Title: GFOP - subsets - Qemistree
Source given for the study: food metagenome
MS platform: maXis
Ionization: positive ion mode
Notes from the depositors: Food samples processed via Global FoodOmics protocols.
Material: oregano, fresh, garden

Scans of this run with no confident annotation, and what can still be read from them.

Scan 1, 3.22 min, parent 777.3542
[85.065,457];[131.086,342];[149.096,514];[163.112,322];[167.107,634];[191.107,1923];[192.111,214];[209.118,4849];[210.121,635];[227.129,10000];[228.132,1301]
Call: Best ion formula, uncertain: C36H57O18+.
Annotated peaks: m/z 227.129 C12H19O4+; m/z 209.118 C12H17O3+; m/z 191.107 C12H15O2+; m/z 167.107 C10H15O2+; m/z 149.096 C10H13O+; m/z 85.065 C5H9O+
Chance of each structure for C18H28O9 [2M+H]+: 12:4+3O fatty acyl hexoside, O=C(O)CC1CCC(=O)C1CC=CCCOC1OC(CO)C(O)C(O)C1O 30%; CC=CC(CC1C(=O)CCC1CC(=O)O)OC1OC(CO)C(O)C(O)C1O 8%; none of these 62%

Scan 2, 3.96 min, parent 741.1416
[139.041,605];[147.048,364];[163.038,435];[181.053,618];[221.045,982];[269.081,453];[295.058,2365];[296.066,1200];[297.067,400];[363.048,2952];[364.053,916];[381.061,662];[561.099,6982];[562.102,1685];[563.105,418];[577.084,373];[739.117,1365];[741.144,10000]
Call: Tentatively Salvianolic acid B, O=C(C=Cc1ccc(O)c2c1C(C(=O)OC(Cc1ccc(O)c(O)c1)C(=O)O)C(c1ccc(O)c(O)c1)O2)OC(Cc1ccc(O)c(O)c1)C(=O)O or a related isomer (C36H30O16, [M+Na]+). This scan alone may not settle the call.
Annotated peaks: m/z 741.144 C36H30NaO16+ (precursor); m/z 577.084 C25H21O16+; m/z 561.099 C27H22NaO12+; m/z 381.061 C20H13O8+; m/z 363.048 C18H12NaO7+; m/z 296.066 C15H13NaO5+•; m/z 295.058 C15H12NaO5+; m/z 269.081 C16H13O4+; m/z 221.045 C11H9O5+; m/z 163.038 C7H8NaO3+
Chance of each structure for C36H30O16 [M+Na]+: Salvianolic acid B, O=C(C=Cc1ccc(O)c2c1C(C(=O)OC(Cc1ccc(O)c(O)c1)C(=O)O)C(c1ccc(O)c(O)c1)O2)OC(Cc1ccc(O)c(O)c1)C(=O)O 29%; O=C(C=Cc1cc(O)c2c(c1)C(C(=O)OC(Cc1ccc(O)c(O)c1)C(=O)O)C(c1ccc(O)c(O)c1)O2)OC(Cc1ccc(O)c(O)c1)C(=O)O 7%; Rabdosiin, O=C(OC(Cc1ccc(O)c(O)c1)C(=O)O)C1=Cc2cc(O)c(O)cc2C(c2ccc(O)c(O)c2)C1C(=O)OC(Cc1ccc(O)c(O)c1)C(=O)O 4%; Salvianolic acid E, O=C(C=Cc1ccc(O)c(O)c1C(=Cc1ccc(O)c(O)c1)C(=O)OC(Cc1ccc(O)c(O)c1)C(=O)O)OC(Cc1ccc(O)c(O)c1)C(=O)O 3%; none of these 57%

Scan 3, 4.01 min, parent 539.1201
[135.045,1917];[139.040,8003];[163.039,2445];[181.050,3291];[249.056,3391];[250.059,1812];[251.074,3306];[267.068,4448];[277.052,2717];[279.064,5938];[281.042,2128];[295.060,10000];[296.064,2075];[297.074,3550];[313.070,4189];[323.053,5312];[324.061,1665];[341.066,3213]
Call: Composition C27H23O12+; not identified further. This scan alone may not settle the call.
